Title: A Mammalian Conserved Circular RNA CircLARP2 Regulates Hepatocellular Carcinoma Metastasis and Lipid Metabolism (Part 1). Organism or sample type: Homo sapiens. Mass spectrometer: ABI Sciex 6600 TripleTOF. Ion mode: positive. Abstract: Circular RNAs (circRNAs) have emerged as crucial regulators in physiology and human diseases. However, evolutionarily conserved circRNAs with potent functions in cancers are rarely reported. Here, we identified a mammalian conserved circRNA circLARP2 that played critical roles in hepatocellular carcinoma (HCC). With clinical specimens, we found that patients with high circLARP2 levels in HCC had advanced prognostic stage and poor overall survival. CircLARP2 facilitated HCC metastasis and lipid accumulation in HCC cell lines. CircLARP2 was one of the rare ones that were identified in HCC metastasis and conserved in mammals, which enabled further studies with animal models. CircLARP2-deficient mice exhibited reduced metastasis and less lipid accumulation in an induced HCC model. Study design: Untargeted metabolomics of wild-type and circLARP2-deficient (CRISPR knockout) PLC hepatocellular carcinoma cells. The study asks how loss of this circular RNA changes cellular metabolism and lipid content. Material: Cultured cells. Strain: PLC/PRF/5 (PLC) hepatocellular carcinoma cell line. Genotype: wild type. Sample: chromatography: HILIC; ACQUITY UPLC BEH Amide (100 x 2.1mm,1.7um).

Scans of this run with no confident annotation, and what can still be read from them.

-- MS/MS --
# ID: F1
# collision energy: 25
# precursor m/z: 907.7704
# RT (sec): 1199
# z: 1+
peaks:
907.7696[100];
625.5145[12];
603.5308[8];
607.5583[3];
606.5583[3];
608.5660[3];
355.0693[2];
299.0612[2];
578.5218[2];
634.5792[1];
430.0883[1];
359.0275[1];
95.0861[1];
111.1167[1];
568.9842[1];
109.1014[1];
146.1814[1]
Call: Ion formula C57H104NaO6+; adduct and structure open. This ion alone may not settle the call.

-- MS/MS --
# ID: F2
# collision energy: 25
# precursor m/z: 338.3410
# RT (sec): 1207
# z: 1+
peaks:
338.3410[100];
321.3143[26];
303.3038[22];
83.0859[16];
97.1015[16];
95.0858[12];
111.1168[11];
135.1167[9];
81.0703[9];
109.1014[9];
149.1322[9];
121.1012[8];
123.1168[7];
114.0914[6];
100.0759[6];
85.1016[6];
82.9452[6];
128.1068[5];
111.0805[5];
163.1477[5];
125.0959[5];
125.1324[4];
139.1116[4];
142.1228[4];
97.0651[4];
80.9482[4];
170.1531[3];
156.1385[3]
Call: Ion formula C22H44NO+; adduct and structure open. Confidence 1.00.
Peaks:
- m/z 81.0703 C6H9+
- m/z 83.0859 C6H11+
- m/z 85.1016 C6H13+
- m/z 95.0858 C7H11+
- m/z 97.0651 C6H9O+
- m/z 97.1015 C7H13+
- m/z 100.0759 C5H10NO+
- m/z 109.1014 C8H13+
- m/z 111.0805 C7H11O+
- m/z 111.1168 C8H15+
- m/z 114.0914 C6H12NO+
- m/z 121.1012 C9H13+
- m/z 123.1168 C9H15+
- m/z 125.0959 C8H13O+
- m/z 125.1324 C9H17+
- m/z 128.1068 C7H14NO+
- m/z 135.1167 C10H15+
- m/z 139.1116 C9H15O+
- m/z 142.1228 C8H16NO+
- m/z 149.1322 C11H17+
- m/z 156.1385 C9H18NO+
- m/z 163.1477 C12H19+
- m/z 338.3410 precursor

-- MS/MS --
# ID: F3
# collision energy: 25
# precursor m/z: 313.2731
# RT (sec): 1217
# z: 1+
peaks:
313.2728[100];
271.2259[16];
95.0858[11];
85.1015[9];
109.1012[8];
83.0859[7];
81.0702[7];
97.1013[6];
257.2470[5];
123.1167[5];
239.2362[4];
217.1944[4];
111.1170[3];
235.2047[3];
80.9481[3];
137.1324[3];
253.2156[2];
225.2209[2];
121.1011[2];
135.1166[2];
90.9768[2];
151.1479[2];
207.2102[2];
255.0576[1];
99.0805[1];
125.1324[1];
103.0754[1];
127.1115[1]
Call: Ion formula C19H37O3+; adduct and structure open. Confidence 1.00.
Peaks:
- m/z 81.0702 C6H9+
- m/z 83.0859 C6H11+
- m/z 85.1015 C6H13+
- m/z 95.0858 C7H11+
- m/z 97.1013 C7H13+
- m/z 99.0805 C6H11O+
- m/z 103.0754 C5H11O2+
- m/z 109.1012 C8H13+
- m/z 111.1170 C8H15+
- m/z 121.1011 C9H13+
- m/z 123.1167 C9H15+
- m/z 125.1324 C9H17+
- m/z 127.1115 C8H15O+
- m/z 135.1166 C10H15+
- m/z 137.1324 C10H17+
- m/z 151.1479 C11H19+
- m/z 207.2102 C15H27+
- m/z 217.1944 C16H25+ (C3H12O3 lost)
- m/z 225.2209 C15H29O+ (C4H8O2 lost)
- m/z 239.2362 C16H31O+ (C3H6O2 lost)
- m/z 253.2156 C16H29O2+ (C3H8O lost)
- m/z 257.2470 C16H33O2+ (C3H4O lost)
- m/z 313.2728 precursor

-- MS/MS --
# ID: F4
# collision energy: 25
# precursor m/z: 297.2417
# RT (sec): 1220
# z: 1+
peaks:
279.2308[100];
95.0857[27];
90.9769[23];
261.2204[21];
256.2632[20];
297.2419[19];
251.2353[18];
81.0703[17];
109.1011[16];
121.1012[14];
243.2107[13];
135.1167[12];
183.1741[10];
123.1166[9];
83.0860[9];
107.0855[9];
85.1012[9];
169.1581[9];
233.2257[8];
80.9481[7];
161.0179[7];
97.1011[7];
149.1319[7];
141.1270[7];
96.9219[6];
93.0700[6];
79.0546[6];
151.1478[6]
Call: Ion formula C18H33O3+; adduct and structure open.

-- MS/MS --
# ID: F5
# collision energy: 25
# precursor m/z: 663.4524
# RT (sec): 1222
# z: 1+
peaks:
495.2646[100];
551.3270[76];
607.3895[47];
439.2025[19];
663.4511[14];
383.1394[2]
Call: Tentatively Tris(2,4-di-tert-butylphenyl)phosphate, CC(C)(C)c1ccc(OP(=O)(Oc2ccc(C(C)(C)C)cc2C(C)(C)C)Oc2ccc(C(C)(C)C)cc2C(C)(C)C)c(C(C)(C)C)c1 (C42H63O4P, [M+H]+).

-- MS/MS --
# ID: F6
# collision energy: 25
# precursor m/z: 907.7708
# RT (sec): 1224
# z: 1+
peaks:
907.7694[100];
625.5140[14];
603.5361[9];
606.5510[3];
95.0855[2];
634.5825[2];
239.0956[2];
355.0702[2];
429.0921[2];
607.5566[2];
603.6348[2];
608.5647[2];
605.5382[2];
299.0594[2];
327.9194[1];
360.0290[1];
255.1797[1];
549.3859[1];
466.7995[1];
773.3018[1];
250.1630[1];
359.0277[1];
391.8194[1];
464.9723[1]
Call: Tentative composition C57H104NaO6+.

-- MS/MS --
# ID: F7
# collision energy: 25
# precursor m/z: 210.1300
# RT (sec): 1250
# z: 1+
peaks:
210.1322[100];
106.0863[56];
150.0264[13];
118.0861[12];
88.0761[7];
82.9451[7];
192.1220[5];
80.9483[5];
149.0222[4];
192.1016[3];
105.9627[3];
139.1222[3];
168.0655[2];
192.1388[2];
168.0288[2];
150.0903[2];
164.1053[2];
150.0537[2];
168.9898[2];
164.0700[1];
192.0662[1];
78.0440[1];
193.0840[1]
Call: No confident match or formula.

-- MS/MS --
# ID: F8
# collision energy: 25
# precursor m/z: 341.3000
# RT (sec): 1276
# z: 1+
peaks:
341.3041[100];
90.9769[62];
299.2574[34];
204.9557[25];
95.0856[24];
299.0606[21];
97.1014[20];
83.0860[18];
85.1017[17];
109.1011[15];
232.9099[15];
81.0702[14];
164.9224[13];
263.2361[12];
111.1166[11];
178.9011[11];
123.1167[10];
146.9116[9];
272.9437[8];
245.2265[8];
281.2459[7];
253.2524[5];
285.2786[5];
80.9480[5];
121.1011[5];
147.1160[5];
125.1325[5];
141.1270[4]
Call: By mass alone: 141.1270 C9H17O+, 125.1325 C9H17+, 123.1167 C9H15+, 121.1011 C9H13+, 111.1166 C8H15+, 109.1011 C8H13+, 97.1014 C7H13+, 95.0856 C7H11+, 85.1017 C6H13+, 83.0860 C6H11+, 81.0702 C6H9+.

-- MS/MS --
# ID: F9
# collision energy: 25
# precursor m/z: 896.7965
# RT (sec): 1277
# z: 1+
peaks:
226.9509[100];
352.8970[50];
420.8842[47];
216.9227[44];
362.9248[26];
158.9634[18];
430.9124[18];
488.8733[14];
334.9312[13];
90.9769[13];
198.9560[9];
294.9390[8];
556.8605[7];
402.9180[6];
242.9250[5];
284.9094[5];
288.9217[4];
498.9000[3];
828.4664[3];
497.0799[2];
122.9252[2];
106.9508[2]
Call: Likely salt cluster ion: C12H12O24ClNa14+. Confidence 0.59.

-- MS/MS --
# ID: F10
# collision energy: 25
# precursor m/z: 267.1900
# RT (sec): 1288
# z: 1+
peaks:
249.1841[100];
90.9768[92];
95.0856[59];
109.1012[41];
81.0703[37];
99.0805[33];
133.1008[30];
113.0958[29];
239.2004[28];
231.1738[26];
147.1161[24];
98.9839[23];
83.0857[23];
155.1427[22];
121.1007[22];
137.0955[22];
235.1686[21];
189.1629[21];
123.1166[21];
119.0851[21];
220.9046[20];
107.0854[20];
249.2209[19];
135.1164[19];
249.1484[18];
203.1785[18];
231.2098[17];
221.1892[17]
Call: By mass alone: 133.1008 C10H13+, 123.1166 C9H15+, 121.1007 C9H13+, 119.0851 C9H11+, 109.1012 C8H13+, 107.0854 C8H11+, 95.0856 C7H11+, 83.0857 C6H11+, 81.0703 C6H9+.

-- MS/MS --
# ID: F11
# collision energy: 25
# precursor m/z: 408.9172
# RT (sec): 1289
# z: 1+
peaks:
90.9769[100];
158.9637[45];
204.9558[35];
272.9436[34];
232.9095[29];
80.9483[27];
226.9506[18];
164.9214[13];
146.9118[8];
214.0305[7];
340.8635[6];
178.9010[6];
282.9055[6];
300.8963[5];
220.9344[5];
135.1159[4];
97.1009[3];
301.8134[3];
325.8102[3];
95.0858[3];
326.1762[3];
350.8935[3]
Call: Likely inorganic or metal-containing ion. Confidence 0.80.

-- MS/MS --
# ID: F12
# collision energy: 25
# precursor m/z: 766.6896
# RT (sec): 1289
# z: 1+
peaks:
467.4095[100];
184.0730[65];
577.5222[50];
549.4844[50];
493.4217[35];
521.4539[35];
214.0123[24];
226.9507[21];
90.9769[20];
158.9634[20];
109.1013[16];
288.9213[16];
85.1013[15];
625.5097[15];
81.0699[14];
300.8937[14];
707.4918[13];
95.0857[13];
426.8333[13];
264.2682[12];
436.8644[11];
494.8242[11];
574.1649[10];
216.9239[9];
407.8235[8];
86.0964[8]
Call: By mass alone: 109.1013 C8H13+, 95.0857 C7H11+, 86.0964 C5H12N+, 85.1013 C6H13+, 81.0699 C6H9+.

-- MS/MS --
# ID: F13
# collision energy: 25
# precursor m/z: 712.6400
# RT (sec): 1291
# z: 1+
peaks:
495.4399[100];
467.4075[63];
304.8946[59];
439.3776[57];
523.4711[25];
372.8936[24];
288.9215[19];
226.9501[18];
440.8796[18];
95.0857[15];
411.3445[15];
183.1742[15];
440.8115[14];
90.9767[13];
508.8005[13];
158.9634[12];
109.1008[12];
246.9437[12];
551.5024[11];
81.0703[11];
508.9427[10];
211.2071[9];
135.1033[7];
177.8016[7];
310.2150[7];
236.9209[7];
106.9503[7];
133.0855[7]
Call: Ion C43H86NO6+, likely [M+NH4]+ of C43H82O6; structure open.

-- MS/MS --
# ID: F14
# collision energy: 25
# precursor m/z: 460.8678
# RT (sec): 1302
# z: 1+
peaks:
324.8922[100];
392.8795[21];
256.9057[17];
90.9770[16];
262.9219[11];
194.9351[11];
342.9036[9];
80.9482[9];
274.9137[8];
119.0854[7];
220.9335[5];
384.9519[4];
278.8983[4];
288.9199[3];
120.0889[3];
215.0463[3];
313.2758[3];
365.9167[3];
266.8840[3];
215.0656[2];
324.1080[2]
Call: Likely inorganic or metal-containing ion. Confidence 0.80.

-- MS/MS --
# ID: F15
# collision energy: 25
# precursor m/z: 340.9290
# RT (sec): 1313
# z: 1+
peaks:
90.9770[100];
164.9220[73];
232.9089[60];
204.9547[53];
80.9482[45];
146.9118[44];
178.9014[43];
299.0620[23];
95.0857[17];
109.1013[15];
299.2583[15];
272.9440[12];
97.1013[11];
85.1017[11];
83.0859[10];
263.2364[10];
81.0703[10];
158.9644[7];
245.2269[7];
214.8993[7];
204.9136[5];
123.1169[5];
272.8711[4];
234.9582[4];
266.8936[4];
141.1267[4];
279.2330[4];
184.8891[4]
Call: By mass alone: 109.1013 C8H13+, 97.1013 C7H13+, 95.0857 C7H11+, 85.1017 C6H13+, 83.0859 C6H11+, 81.0703 C6H9+. The spectrum may be mixed.

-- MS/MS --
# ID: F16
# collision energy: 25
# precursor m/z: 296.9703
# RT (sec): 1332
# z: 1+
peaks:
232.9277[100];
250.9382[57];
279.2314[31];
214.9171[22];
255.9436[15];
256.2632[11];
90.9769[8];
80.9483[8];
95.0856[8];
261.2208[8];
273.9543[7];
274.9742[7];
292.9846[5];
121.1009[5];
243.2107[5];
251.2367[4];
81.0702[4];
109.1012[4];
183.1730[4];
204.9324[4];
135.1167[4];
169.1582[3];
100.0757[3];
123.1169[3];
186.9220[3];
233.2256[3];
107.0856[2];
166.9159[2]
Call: By mass alone: 95.0856 C7H11+. The spectrum may be mixed.

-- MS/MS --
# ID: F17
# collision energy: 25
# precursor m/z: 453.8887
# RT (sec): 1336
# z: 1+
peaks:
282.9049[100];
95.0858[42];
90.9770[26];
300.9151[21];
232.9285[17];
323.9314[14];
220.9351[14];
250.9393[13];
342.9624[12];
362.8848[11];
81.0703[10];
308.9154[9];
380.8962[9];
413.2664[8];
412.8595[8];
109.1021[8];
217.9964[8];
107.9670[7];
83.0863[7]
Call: Likely inorganic or metal-containing ion. Confidence 0.80.

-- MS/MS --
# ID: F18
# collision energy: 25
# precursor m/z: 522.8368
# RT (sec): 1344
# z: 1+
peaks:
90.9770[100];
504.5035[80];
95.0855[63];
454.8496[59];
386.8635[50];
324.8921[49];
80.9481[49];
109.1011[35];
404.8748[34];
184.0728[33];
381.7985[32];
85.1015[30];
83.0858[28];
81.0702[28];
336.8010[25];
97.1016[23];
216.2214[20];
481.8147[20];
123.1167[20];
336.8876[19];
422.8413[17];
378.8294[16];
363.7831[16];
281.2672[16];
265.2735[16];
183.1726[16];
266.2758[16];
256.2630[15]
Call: By mass alone: 123.1167 C9H15+, 109.1011 C8H13+, 97.1016 C7H13+, 95.0855 C7H11+, 85.1015 C6H13+, 83.0858 C6H11+, 81.0702 C6H9+.

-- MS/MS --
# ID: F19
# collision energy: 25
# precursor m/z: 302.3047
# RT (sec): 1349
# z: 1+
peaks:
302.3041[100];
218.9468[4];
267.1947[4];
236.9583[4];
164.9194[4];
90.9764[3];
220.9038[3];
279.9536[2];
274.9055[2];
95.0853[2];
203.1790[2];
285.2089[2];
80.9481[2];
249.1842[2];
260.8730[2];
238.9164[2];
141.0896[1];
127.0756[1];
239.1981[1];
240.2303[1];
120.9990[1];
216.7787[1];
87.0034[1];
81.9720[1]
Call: By mass alone: 95.0853 C7H11+.
